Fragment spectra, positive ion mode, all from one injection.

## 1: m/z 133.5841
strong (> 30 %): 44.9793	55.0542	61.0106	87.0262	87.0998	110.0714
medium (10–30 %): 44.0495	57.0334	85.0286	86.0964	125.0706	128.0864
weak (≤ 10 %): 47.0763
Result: No confident match or formula. The spectrum may be mixed. RT 12.4 min. CE 50.

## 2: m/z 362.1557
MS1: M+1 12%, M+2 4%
strong (> 30 %): 72.0807 [C4H10N+]
medium (10–30 %): 55.0543 [C4H7+]	70.0285 [C3H4NO+]	84.0444 [C4H6NO+]	84.0810 [C5H10N+]	102.0548 [C4H8NO2+]	130.0498 [C5H8NO3+]	148.0609 [C5H10NO4+]	217.0826 [C8H13N2O5+]	263.0872 [C9H15N2O7+ loss of C5H9NO]
weak (≤ 10 %): 74.0235 [C2H4NO2+]	182.0434	245.0768 [C9H13N2O6+]
Result: [M+H]+ of C14H23N3O8; a weak lead is Val-Asp-Glu, CC(C)C(N)C(=O)NC(CC(=O)O)C(=O)NC(CCC(=O)O)C(=O)O or something close to it. RT 12.4 min. CE 50.
Possible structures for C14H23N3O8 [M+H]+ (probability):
  0.26 Val-Asp-Glu, CC(C)C(N)C(=O)NC(CC(=O)O)C(=O)NC(CCC(=O)O)C(=O)O
  0.04 CC(C)C(N)C(=O)NC(CC(=O)NC(CCC(=O)O)C(=O)O)C(=O)O (in silico)
  0.70 other

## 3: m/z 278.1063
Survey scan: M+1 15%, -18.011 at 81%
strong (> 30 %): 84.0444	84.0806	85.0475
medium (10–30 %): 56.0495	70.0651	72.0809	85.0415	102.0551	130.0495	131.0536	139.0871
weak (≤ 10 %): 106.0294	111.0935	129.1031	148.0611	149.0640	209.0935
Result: [M+H]+ of C10H16N2O7, probably .gamma.-Glutamyl-L-glutamic Acid, NC(CCC(=O)NC(CCC(=O)O)C(=O)O)C(=O)O. Class: Carboxylic acids and derivatives. The selected precursor is its M+1 isotope peak. RT 12.4 min. CE 50.

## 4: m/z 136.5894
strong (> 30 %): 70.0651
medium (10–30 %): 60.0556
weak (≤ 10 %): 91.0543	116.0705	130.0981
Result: No annotation. RT 12.4 min. CE 50.

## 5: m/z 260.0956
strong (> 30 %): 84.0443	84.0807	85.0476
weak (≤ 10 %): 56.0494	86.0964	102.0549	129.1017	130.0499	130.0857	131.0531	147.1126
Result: Composition C10H15N2O6+; not identified further. Class: Carboxylic acids and derivatives. The selected precursor is its M+1 isotope peak. The spectrum may be mixed. RT 12.4 min. CE 50.

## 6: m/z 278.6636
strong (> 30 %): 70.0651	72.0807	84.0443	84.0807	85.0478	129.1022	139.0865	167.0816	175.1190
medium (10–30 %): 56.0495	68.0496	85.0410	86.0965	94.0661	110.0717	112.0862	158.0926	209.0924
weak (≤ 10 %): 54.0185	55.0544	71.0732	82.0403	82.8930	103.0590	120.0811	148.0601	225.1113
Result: By mass alone: 72.0807 C4H10N+, 70.0651 C4H8N+, 68.0496 C4H6N+, 56.0495 C3H6N+, 55.0544 C4H7+. RT 12.4 min. CE 50.

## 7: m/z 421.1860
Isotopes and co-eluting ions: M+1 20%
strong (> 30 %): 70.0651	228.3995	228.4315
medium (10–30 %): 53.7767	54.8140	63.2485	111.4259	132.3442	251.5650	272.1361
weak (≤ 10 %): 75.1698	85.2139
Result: Composition C15H29N6O6S+; not identified further. This scan alone may not settle the call. Much of the strong signal is not assigned to this ion. RT 12.4 min. CE 50.

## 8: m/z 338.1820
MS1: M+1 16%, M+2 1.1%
strong (> 30 %): 70.0651 [C4H8N+]	136.0757 [C8H10NO+]	175.1190 [C6H15N4O2+]
medium (10–30 %): 60.0555	91.0542 [C7H7+]	116.0706 [C5H10NO2+]	119.0491 [C8H7O+]	158.0923 [C6H12N3O2+]	206.0927 [C10H12N3O2+]	338.1824 [precursor]
weak (≤ 10 %): 72.0807 [C4H10N+]	112.0871 [C5H10N3+]	115.0865 [C5H11N2O+]	130.0974 [C5H12N3O+]	321.1555 [C15H21N4O4+ loss of NH3]
Result: Likely Kyotorphin, N=C(N)NCCCC(NC(=O)C(N)Cc1ccc(O)cc1)C(=O)O or a close isomer (C15H23N5O4, [M+H]+). Class: Carboxylic acids and derivatives. RT 12.4 min. CE 50.
Possible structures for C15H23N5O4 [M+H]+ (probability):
  0.82 Kyotorphin, N=C(N)NCCCC(NC(=O)C(N)Cc1ccc(O)cc1)C(=O)O
  0.18 other

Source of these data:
Sample origin: Escherichia coli
Mass spectrometer: Thermo Orbitrap Exploris 240
Strain: clinical isolate
Time: 4 h
Material: culture supernatant
Dose: 4x MIC
Dataset: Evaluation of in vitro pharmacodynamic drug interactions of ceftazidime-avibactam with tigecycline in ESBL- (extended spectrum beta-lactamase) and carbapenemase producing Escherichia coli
